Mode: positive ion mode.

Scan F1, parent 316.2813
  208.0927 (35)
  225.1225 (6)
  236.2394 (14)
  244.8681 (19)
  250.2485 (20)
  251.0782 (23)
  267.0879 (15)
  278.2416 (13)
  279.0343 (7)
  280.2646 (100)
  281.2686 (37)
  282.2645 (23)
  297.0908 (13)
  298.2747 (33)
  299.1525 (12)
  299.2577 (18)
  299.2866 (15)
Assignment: Ion formula probably C18H38NO3+. A better scan would help confirm this. Confidence 0.83. tR 288 s.
Peak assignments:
299.2577 C18H35O3+ (loss of NH3)
298.2747 C18H36NO2+ (loss of H2O)
280.2646 C18H34NO+ (loss of 2 H2O)
236.2394 C16H30N+ (loss of C2H8O3)
Chance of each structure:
FA 18:1+1O, CCCCCCCCC1OC1CCCCCCCC(=O)O as [M+NH4]+ 0.08
Prosopine, CC(O)CCCCCCCCCCC1CCC(O)C(CO)N1 as [M+H]+ 0.04
other 0.88

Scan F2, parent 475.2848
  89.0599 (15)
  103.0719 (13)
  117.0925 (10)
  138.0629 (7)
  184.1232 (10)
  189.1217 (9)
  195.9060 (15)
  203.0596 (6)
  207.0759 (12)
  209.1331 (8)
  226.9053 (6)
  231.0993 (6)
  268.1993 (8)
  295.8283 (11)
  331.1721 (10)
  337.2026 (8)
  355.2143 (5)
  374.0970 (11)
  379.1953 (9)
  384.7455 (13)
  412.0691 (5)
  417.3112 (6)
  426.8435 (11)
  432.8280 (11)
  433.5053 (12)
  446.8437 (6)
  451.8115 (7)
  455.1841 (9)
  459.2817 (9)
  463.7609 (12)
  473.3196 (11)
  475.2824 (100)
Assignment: Ion formula probably C22H44NaO9+. Another ion of the same compound would help confirm this. tR 297 s.

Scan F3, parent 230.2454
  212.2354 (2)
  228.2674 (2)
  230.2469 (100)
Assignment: Ion C14H32NO+, likely [M+H]+ of C14H31NO; structure open. Confidence 0.75. tR 298 s.
Peak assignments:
230.2469 C14H32NO+ (precursor)
212.2354 C14H30N+ (loss of H2O)
Chance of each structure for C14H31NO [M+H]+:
14-aminotetradecan-1-ol, NCCCCCCCCCCCCCCO 0.06
12-(dimethylamino)dodecan-6-ol, CCCCCC(O)CCCCCCN(C)C 0.04
other 0.90

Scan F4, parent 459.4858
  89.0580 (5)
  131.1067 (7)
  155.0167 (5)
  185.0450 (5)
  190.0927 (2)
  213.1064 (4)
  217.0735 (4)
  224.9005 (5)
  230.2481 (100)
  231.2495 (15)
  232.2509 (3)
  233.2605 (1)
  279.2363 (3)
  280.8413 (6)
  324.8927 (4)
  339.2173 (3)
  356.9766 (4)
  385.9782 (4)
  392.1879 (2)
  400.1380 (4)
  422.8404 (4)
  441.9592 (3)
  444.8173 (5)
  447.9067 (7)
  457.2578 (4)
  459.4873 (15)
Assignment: Ion formula probably C28H63N2O2+. Confidence 0.79. tR 298 s.
Peak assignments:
459.4873 C28H63N2O2+ (precursor)
230.2481 C14H32NO+
131.1067 C7H15O2+

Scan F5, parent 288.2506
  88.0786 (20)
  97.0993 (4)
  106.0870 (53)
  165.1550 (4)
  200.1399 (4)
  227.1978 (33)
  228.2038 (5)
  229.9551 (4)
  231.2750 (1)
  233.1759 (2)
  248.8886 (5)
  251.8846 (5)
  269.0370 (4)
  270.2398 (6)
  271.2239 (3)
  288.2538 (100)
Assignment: Ion formula C16H34NO3+; adduct and structure open. A better scan would help confirm this. tR 314 s.

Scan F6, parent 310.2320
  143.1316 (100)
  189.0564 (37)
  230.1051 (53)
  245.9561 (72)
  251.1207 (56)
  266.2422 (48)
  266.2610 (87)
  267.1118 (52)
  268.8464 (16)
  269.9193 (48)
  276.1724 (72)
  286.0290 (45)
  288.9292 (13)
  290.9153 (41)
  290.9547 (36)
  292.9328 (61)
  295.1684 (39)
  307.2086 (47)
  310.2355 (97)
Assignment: Ion formula C16H33NNaO3+; adduct and structure open. Another ion of the same compound would help confirm this. Much of the strong signal is not assigned to this ion. tR 316 s.

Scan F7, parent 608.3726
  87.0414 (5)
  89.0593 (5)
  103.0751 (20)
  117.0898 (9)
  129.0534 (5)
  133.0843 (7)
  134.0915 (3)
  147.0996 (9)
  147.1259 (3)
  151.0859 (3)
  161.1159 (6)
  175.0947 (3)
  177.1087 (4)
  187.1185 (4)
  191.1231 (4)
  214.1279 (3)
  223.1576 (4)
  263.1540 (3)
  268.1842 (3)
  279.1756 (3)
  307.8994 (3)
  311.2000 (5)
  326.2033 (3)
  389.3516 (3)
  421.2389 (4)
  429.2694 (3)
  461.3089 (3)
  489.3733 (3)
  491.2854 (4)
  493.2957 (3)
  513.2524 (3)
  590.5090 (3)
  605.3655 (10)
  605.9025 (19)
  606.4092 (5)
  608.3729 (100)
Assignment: By mass alone: 147.1259 C5H15N4O+, 89.0593 C4H9O2+. tR 317 s.

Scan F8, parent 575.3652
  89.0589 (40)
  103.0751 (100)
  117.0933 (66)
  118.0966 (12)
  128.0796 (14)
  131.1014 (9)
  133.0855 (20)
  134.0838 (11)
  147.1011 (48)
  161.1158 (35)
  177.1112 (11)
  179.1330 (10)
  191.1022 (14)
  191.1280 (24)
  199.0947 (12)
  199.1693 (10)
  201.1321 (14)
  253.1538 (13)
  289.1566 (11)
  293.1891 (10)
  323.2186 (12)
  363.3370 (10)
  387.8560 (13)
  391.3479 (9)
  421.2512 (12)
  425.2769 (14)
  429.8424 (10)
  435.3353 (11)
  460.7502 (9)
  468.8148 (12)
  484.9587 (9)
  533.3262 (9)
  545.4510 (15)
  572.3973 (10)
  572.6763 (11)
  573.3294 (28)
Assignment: Ion formula probably C26H55O13+. Confidence 0.53. tR 317 s.
Peak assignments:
435.3353 C23H47O7+ (loss of C3H8O6)
425.2769 C20H41O9+ (loss of C6H14O4)
293.1891 C21H25O+
289.1566 C21H21O+
199.1693 C12H23O2+
199.0947 C10H15O4+
191.1280 C9H19O4+
177.1112 C8H17O4+
161.1158 C8H17O3+
147.1011 C7H15O3+
133.0855 C6H13O3+
103.0751 C5H11O2+
89.0589 C4H9O2+
Chance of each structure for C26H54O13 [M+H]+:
COCCOCCOCCOCCOCCOCCOCCOCCOCCOCCOCCOCCOC 0.22
other 0.78

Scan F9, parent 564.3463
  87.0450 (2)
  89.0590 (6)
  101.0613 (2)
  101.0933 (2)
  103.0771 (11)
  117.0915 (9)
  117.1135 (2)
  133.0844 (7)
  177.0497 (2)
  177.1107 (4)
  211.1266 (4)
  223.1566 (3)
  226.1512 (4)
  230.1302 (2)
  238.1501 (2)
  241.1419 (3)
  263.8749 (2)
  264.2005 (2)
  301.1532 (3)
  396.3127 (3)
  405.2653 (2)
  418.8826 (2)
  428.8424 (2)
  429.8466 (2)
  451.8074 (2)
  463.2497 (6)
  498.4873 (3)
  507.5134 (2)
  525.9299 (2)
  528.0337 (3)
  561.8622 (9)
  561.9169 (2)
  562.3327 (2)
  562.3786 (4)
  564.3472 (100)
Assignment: By mass alone: 117.1135 C4H13N4+, 103.0771 C5H11O2+, 89.0590 C4H9O2+, 87.0450 C4H7O2+. tR 317 s.

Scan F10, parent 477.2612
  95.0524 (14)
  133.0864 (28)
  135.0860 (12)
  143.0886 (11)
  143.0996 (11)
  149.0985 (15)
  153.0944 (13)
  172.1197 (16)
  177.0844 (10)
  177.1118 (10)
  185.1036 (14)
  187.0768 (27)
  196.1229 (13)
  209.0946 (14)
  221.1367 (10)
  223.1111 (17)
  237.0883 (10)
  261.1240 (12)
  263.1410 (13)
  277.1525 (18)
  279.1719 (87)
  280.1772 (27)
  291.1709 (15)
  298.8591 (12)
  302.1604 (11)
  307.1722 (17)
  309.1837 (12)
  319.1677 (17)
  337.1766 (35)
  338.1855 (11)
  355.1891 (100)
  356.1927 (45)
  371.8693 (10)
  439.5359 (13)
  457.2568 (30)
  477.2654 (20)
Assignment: [M+H]+ of C27H37FO6; best candidate, uncertain: Dexamethasone valerate, CCCCC(=O)OC1(C(=O)CO)C(C)CC2C3CCC4=CC(=O)C=CC4(C)C3(F)C(O)CC21C. Class: Steroids and steroid derivatives. Confidence 0.56. tR 318 s.
Peak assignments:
477.2654 C27H38FO6+ (precursor)
457.2568 C27H37O6+ (loss of HF)
319.1677 C19H24FO3+ (loss of C8H14O3)
307.1722 C18H24FO3+ (loss of C9H14O3)
279.1719 C20H23O+ (loss of C7H15FO5)
209.0946 C15H13O+
149.0985 C7H14FO2+
143.0886 C8H12FO+
Chance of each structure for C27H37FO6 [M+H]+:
Dexamethasone valerate, CCCCC(=O)OC1(C(=O)CO)C(C)CC2C3CCC4=CC(=O)C=CC4(C)C3(F)C(O)CC21C 0.68
CCCCC(=O)OCC(=O)C1(O)C(C)CC2C3CCC4=CC(=O)C=CC4(C)C3(F)C(O)CC21C 0.09
other 0.23

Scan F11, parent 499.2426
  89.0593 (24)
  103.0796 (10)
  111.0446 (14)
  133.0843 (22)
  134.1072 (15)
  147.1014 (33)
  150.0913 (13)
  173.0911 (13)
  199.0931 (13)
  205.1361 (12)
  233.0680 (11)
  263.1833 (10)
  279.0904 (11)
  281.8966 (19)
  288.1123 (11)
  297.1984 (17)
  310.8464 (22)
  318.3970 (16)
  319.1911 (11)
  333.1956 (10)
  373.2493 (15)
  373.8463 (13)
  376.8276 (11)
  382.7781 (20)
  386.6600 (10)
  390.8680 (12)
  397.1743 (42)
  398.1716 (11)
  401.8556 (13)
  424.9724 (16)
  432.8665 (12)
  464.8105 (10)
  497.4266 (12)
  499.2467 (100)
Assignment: [M+Na]+ of C27H37FO6; best candidate, uncertain: Dexamethasone valerate, CCCCC(=O)OC1(C(=O)CO)C(C)CC2C3CCC4=CC(=O)C=CC4(C)C3(F)C(O)CC21C. Another ion of the same compound would help confirm this. Confidence 0.52. tR 318 s.
Peak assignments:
499.2467 C27H37FNaO6+ (precursor)
147.1014 C7H15O3+

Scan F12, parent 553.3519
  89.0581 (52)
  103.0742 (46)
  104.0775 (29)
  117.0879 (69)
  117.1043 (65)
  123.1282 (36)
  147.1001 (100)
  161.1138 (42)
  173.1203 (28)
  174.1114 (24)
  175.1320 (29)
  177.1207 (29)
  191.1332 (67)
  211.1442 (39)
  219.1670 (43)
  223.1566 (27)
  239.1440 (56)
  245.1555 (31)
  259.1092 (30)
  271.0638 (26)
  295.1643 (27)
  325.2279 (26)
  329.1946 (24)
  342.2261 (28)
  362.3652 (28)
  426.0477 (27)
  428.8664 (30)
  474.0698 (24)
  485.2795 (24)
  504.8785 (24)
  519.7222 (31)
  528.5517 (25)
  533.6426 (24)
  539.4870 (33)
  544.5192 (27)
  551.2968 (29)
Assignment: By mass alone: 117.1043 C5H13N2O+, 89.0581 C4H9O2+. tR 318 s.

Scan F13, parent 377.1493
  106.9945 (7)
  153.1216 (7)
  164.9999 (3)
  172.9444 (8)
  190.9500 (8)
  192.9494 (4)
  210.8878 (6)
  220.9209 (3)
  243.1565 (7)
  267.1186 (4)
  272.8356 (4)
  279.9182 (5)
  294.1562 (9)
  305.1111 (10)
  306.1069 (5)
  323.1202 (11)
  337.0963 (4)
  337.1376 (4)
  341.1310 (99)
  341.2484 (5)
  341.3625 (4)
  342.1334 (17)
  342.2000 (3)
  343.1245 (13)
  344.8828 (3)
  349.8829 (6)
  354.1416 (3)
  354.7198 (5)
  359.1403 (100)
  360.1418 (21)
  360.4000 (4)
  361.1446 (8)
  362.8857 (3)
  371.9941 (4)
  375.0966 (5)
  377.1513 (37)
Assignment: Ion formula probably C22H21N2O4+. A better scan would help confirm this. Confidence 0.73. tR 324 s.
Peak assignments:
377.1513 C22H21N2O4+ (precursor)
359.1403 C22H19N2O3+ (loss of H2O)
341.1310 C22H17N2O2+ (loss of 2 H2O)
323.1202 C22H15N2O+ (loss of 3 H2O)
305.1111 C22H13N2+ (loss of H8O4)
Chance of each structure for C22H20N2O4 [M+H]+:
2,5-bis(4-methylanilino)terephthalic acid, Cc1ccc(Nc2cc(C(=O)O)c(Nc3ccc(C)cc3)cc2C(=O)O)cc1 0.24
2,5-bis(2-methylanilino)terephthalic acid, Cc1ccccc1Nc1cc(C(=O)O)c(Nc2ccccc2C)cc1C(=O)O 0.06
other 0.70

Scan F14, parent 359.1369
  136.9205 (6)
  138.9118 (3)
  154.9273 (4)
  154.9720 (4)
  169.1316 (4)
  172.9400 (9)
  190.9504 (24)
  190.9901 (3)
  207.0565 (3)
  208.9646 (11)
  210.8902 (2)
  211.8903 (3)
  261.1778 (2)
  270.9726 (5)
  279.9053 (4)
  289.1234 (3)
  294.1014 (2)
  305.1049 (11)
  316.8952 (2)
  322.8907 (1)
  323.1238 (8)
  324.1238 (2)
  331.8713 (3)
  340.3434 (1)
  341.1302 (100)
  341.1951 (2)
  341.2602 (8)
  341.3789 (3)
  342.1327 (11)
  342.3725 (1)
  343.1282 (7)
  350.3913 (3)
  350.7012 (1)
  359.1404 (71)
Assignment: Tentative formulas, best first: C13H29O7P2+ 0.26. Neutral losses: 3 H2O to 305.1049. tR 326 s.

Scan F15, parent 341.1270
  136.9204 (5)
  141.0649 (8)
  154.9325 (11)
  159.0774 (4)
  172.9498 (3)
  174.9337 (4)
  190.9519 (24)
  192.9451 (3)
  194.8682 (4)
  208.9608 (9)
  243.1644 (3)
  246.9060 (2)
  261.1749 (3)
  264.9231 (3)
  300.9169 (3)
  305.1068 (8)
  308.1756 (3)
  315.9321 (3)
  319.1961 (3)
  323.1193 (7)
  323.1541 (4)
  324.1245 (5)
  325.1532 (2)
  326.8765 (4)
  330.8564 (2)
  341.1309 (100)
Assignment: Neutral losses: H2O to 323.1193, 2 H2O to 305.1068. tR 327 s.

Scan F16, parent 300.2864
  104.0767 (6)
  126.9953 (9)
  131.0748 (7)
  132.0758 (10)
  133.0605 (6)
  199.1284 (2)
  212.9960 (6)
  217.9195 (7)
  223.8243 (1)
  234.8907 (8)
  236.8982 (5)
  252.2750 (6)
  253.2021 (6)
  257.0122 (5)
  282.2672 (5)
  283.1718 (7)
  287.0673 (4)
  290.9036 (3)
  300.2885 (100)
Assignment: Ion formula probably C18H38NO2+. A better scan would help confirm this. tR 330 s.

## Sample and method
Organism or sample type: Homo sapiens
MS platform: maXis
Run details: material: facial skin swab; method: C18 reverse phase, ESI positive, maXis; clinical group: healthy; extract: ethanol-water 1:1
Project: Shiseido skin samples
Tags: skin, beauty products
